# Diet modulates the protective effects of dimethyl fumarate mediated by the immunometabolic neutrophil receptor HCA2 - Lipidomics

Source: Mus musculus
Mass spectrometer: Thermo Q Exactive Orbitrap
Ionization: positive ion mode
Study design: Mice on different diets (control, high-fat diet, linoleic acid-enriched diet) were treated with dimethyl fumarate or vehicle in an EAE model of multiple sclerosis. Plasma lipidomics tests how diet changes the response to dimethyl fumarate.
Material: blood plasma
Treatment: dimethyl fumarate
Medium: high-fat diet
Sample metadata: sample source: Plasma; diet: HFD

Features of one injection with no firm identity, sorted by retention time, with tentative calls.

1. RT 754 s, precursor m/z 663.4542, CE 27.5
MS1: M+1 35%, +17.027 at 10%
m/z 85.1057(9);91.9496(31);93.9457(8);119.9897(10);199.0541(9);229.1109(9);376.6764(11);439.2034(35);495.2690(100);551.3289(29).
[M+H]+ of C42H63O4P, probably Tris(2,4-di-tert-butylphenyl)phosphate, CC(C)(C)c1ccc(OP(=O)(Oc2ccc(C(C)(C)C)cc2C(C)(C)C)Oc2ccc(C(C)(C)C)cc2C(C)(C)C)c(C(C)(C)C)c1.
Peak formulas, by exact mass: 439.2034 C26H32O4P+ | 495.2690 C30H40O4P+ (loss of C12H24) | 551.3289 C34H48O4P+ (loss of C8H16)
Structure candidates for C42H63O4P [M+H]+, most likely first: Tris(2,4-di-tert-butylphenyl)phosphate, CC(C)(C)c1ccc(OP(=O)(Oc2ccc(C(C)(C)C)cc2C(C)(C)C)Oc2ccc(C(C)(C)C)cc2C(C)(C)C)c(C(C)(C)C)c1, p=75% | tris(3,5-ditert-butylphenyl) phosphate, CC(C)(C)c1cc(OP(=O)(Oc2cc(C(C)(C)C)cc(C(C)(C)C)c2)Oc2cc(C(C)(C)C)cc(C(C)(C)C)c2)cc(C(C)(C)C)c1, p=4% | none of these, p=21%

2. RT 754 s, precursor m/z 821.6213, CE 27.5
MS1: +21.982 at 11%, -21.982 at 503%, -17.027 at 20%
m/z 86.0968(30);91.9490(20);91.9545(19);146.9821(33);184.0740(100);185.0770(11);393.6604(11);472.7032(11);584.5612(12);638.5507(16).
Probably PC O-40:6, C48H86NO7P, as [M+H]+. The selected precursor is its M+1 isotope peak.

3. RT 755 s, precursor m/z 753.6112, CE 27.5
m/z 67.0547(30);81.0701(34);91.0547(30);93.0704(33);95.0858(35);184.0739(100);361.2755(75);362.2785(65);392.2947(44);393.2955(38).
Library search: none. Formula candidates: C40H86N2O8P+ (92% of fragment height). Small ions: 95.0858 C7H11+, 93.0704 C7H9+, 91.0547 C7H7+, 81.0701 C6H9+, 67.0547 C5H7+. Possible markers: 91.0547 (benzyl or tropylium). The spectrum may be mixed.

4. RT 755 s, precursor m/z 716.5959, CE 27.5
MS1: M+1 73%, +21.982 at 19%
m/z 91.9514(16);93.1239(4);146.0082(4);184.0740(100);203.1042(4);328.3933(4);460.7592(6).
Best ion formula, uncertain: C41H83NO6P+.
Peak formulas, by exact mass: 184.0740 C5H15NO4P+

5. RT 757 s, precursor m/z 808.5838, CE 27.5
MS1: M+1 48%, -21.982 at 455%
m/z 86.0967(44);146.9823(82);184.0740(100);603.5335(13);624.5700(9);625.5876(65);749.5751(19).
Best ion formula, uncertain: C44H84NNaO8P+. Likely class: Glycerophospholipids. A better scan would help confirm this.
Peak formulas, by exact mass: 86.0967 C5H12N+ | 146.9823 C2H5NaO4P+

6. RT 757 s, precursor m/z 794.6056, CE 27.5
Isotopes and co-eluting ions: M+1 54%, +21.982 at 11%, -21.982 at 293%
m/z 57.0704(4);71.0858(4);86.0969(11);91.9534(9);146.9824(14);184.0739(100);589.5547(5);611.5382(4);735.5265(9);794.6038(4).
C46H85NO7P+; most likely C46H84NO7P as [M+H]+. No structure assigned. Likely class: Glycerophospholipids. A better scan would help confirm this.
Peak formulas, by exact mass: 57.0704 C4H9+ | 71.0858 C5H11+ | 86.0969 C5H12N+ | 184.0739 C5H15NO4P+ | 589.5547 C39H73O3+ | 794.6038 C46H85NO7P+ (precursor)

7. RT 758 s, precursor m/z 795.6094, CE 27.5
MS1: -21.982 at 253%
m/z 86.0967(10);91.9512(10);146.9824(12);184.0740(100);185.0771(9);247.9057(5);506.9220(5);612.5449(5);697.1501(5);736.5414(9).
Probably PC O-38:5, C46H84NO7P, as [M+H]+. The selected precursor is its M+1 isotope peak.

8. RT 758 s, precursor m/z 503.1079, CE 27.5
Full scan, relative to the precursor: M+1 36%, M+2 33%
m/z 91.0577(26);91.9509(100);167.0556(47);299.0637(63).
Reads as siloxane background ion. A better scan would help confirm this.

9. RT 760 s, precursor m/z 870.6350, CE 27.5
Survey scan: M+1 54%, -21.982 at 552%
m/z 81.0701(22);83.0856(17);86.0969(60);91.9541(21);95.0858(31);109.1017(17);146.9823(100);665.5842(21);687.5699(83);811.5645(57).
A weak lead: PC O-42:6, C50H90NO7P, [M+Na]+.
Peak formulas, by exact mass: 81.0701 C6H9+ | 83.0856 C6H11+ | 86.0969 C5H12N+ | 95.0858 C7H11+ | 109.1017 C8H13+ | 146.9823 C2H5NaO4P+ | 811.5645 C47H81NaO7P+ (loss of C3H9N)

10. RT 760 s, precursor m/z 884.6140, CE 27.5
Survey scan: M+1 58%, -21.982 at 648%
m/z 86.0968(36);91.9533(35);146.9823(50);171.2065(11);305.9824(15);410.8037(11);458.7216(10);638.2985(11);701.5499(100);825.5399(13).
C50H88NNaO8P+; most likely C50H88NO8P as [M+Na]+. No structure assigned. Likely class: Glycerophospholipids. A better scan would help confirm this.
Peak formulas, by exact mass: 86.0968 C5H12N+ | 146.9823 C2H5NaO4P+ | 825.5399 C47H79NaO8P+ (loss of C3H9N)

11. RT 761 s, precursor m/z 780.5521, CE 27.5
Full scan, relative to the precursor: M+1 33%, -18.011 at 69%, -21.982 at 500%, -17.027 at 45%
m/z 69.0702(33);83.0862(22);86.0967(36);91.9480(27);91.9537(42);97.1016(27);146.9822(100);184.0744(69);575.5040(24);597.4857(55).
Best ion formula, uncertain: C44H79NO8P+. Likely class: Glycerophospholipids.
Peak formulas, by exact mass: 69.0702 C5H9+ | 83.0862 C6H11+ | 86.0967 C5H12N+ | 97.1016 C7H13+ | 184.0744 C5H15NO4P+ | 575.5040 C37H67O4+

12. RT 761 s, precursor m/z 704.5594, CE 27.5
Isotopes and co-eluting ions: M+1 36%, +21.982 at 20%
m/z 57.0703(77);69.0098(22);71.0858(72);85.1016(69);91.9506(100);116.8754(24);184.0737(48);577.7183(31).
Best ion formula, uncertain: C39H79NO7P+. Likely class: Glycerophospholipids.
Peak formulas, by exact mass: 57.0703 C4H9+ | 71.0858 C5H11+ | 85.1016 C6H13+ | 184.0737 C5H15NO4P+

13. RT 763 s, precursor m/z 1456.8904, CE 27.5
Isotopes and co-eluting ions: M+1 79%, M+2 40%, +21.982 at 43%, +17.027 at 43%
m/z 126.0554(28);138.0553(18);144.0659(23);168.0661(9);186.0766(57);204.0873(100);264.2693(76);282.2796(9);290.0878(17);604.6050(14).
C71H130N3O27+; most likely C71H129N3O27 as [M+H]+. No structure assigned. Likely class: Sphingolipids.
Peak formulas, by exact mass: 126.0554 C6H8NO2+ | 138.0553 C7H8NO2+ | 144.0659 C6H10NO3+ | 168.0661 C8H10NO3+ | 186.0766 C8H12NO4+ | 204.0873 C8H14NO5+ | 264.2693 C18H34N+ | 282.2796 C18H36NO+ | 290.0878 C11H16NO8+
Structure candidates for C71H129N3O27 [M+H]+, most likely first: CCCCCCCCCCCCCC=CC(O)C(COC1OC(CO)C(OC2OC(CO)C(OC3OC(CO)C(O)C(O)C3NC(C)=O)C(OC3(C(=O)O)CC(O)C(NC(=O)CO)C(C(O)C(O)CO)O3)C2O)C(O)C1O)NC(=O)CCCCCCCCCCCCCCCCCCCCC, p=46% | none of these, p=54%

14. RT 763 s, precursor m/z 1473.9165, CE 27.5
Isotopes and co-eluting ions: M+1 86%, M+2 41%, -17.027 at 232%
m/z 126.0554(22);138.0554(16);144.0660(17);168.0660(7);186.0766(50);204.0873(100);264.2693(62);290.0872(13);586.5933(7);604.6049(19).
Best ion formula, uncertain: C71H133N4O27+.
Peak formulas, by exact mass: 126.0554 C6H8NO2+ | 138.0554 C7H8NO2+ | 144.0660 C6H10NO3+ | 168.0660 C8H10NO3+ | 186.0766 C8H12NO4+ | 204.0873 C8H14NO5+ | 264.2693 C18H34N+ | 290.0872 C11H16NO8+

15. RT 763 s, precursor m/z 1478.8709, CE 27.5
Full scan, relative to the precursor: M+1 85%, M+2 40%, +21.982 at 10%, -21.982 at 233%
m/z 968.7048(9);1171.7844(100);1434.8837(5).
C71H129N3NaO27+; most likely C71H129N3O27 as [M+Na]+. No structure assigned.
Peak formulas, by exact mass: 1434.8837 C70H129N3NaO25+ (loss of CO2)
Structure candidates for C71H129N3O27 [M+Na]+, most likely first: CCCCCCCCCCCCCC=CC(O)C(COC1OC(CO)C(OC2OC(CO)C(OC3OC(CO)C(O)C(O)C3NC(C)=O)C(OC3(C(=O)O)CC(O)C(NC(=O)CO)C(C(O)C(O)CO)O3)C2O)C(O)C1O)NC(=O)CCCCCCCCCCCCCCCCCCCCC, p=46% | none of these, p=54%

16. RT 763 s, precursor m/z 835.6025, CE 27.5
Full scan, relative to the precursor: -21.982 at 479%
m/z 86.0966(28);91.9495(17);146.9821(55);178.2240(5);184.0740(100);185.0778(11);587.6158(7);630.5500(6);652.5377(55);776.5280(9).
Best ion formula, uncertain: C46H86NNaO8P+. Likely class: Glycerophospholipids. The selected precursor is its M+1 isotope peak.

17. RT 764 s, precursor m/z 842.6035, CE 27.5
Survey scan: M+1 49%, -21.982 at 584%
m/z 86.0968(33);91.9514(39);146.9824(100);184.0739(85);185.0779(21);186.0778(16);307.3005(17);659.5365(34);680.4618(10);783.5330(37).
C48H86NNaO7P+; most likely C48H86NO7P as [M+Na]+. No structure assigned. Likely class: Glycerophospholipids.
Peak formulas, by exact mass: 86.0968 C5H12N+ | 146.9824 C2H5NaO4P+ | 680.4618 C36H68NNaO7P+ (loss of C12H18) | 783.5330 C45H77NaO7P+ (loss of C3H9N)

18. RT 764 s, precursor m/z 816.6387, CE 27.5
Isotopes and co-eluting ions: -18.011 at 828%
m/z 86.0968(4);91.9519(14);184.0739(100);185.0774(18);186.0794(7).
Probably PC 38:2, C46H88NO8P, as [M+H]+. The selected precursor is its M+2 isotope peak.

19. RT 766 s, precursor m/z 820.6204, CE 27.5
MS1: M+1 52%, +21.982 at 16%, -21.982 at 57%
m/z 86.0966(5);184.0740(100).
C48H87NO7P+; most likely C48H86NO7P as [M+H]+. No structure assigned. Likely class: Glycerophospholipids.
Peak formulas, by exact mass: 86.0966 C5H12N+ | 184.0740 C5H15NO4P+

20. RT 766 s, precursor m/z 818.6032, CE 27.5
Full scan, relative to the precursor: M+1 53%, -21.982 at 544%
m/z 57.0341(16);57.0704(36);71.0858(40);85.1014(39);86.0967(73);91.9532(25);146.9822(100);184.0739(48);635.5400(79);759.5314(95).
C46H86NNaO7P+; most likely C46H86NO7P as [M+Na]+. No structure assigned. Likely class: Glycerophospholipids.
Peak formulas, by exact mass: 57.0341 C3H5O+ | 57.0704 C4H9+ | 71.0858 C5H11+ | 85.1014 C6H13+ | 86.0967 C5H12N+ | 146.9822 C2H5NaO4P+ | 759.5314 C43H77NaO7P+ (loss of C3H9N)

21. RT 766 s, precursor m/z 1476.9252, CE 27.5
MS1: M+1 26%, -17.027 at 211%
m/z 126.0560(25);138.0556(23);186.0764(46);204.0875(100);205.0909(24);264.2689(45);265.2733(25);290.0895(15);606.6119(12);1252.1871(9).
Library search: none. Formula: undetermined. Small ions: 126.0560 C6H8NO2+.

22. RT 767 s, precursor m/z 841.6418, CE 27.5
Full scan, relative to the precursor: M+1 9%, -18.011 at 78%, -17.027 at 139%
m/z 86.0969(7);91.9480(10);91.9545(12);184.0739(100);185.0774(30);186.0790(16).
Best ion formula, uncertain: C47H90N2O8P+.
Peak formulas, by exact mass: 86.0969 C5H12N+ | 184.0739 C5H15NO4P+

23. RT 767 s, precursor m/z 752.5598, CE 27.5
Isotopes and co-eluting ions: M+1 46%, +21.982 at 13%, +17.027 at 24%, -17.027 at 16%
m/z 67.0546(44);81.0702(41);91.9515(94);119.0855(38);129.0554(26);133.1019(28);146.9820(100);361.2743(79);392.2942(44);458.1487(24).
Composition C43H79NO7P+; not identified further. Likely class: Glycerophospholipids.
Peak formulas, by exact mass: 67.0546 C5H7+ | 81.0702 C6H9+ | 119.0855 C9H11+ | 129.0554 C6H9O3+ | 133.1019 C10H13+ | 361.2743 C23H37O3+

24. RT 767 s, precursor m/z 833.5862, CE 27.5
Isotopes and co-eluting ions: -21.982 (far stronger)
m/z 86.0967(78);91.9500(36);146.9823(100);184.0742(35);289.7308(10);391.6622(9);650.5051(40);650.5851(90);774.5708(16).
Lipid PC 38:4 (C46H84NO8P, [M+Na]+); chains and positions are not fixed. The selected precursor is its M+1 isotope peak.

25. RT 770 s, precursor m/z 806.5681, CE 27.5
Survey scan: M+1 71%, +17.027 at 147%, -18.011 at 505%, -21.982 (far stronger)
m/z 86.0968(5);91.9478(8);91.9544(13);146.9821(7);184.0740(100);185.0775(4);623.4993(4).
Probably PC 38:6, C46H80NO8P, as [M+H]+.
Peak formulas, by exact mass: 86.0968 C5H12N+ | 184.0740 C5H15NO4P+

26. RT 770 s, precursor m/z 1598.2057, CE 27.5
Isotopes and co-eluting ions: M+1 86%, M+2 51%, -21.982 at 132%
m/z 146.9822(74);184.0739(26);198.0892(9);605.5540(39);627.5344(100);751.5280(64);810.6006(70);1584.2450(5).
Composition C88H172N2NaO16P2+; not identified further. This ion alone may not settle the call. Some main peaks are unassigned, so the spectrum may be mixed.

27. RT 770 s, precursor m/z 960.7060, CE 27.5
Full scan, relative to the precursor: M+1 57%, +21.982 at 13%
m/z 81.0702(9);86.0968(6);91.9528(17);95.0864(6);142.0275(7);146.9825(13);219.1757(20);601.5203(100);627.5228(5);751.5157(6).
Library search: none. Formula: undetermined. Small ions: 95.0864 C7H11+, 86.0968 C5H12N+, 81.0702 C6H9+.

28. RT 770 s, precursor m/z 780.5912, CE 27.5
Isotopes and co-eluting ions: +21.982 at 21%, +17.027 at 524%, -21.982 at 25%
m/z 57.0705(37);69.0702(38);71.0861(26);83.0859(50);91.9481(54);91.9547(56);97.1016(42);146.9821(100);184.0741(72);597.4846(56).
Best ion formula, uncertain: C45H83NO7P+. Likely class: Glycerophospholipids. A better scan would help confirm this.
Peak formulas, by exact mass: 57.0705 C4H9+ | 69.0702 C5H9+ | 71.0861 C5H11+ | 83.0859 C6H11+ | 97.1016 C7H13+ | 184.0741 C5H15NO4P+ | 597.4846 C32H70O7P+ (loss of C13H13N)

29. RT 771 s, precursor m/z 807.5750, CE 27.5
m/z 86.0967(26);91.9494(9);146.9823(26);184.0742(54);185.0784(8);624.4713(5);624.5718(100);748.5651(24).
Probably PC 38:6, C46H80NO8P, as [M+H]+. The selected precursor is its M+1 isotope peak. The spectrum may be mixed.

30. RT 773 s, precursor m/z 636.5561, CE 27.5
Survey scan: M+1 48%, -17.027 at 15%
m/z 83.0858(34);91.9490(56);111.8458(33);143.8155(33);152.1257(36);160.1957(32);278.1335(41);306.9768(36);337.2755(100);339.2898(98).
C39H74NO5+; most likely C39H70O5 as [M+NH4]+. No structure assigned. Some main peaks are unassigned, so the spectrum may be mixed.

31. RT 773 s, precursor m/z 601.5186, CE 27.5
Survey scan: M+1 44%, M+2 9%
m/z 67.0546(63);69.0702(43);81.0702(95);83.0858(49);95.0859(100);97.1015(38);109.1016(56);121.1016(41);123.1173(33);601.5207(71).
C39H69O4+; most likely C39H70O5 as [M+H-H2O]+. No structure assigned. Likely class: Glycerolipids.
Peak formulas, by exact mass: 67.0546 C5H7+ | 69.0702 C5H9+ | 81.0702 C6H9+ | 83.0858 C6H11+ | 95.0859 C7H11+ | 97.1015 C7H13+ | 109.1016 C8H13+ | 121.1016 C9H13+ | 123.1173 C9H15+ | 601.5207 C39H69O4+ (precursor)

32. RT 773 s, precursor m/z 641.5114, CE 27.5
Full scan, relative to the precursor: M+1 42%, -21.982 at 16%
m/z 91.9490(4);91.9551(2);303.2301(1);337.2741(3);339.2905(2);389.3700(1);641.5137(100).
Composition C39H70NaO5+; not identified further. This ion alone may not settle the call.

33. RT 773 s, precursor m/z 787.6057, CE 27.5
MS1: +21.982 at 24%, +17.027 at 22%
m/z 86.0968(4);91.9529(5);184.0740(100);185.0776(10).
Composition C44H85NO8P+; not identified further. Likely class: Glycerophospholipids. The selected precursor is its M+1 isotope peak.

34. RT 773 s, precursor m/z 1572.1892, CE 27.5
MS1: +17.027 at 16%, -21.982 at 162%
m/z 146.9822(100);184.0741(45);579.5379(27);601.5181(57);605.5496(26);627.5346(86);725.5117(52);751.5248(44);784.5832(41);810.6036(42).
Best ion formula, uncertain: C88H169N2O16P2+. This ion alone may not settle the call. Some main peaks are unassigned, so the spectrum may be mixed.
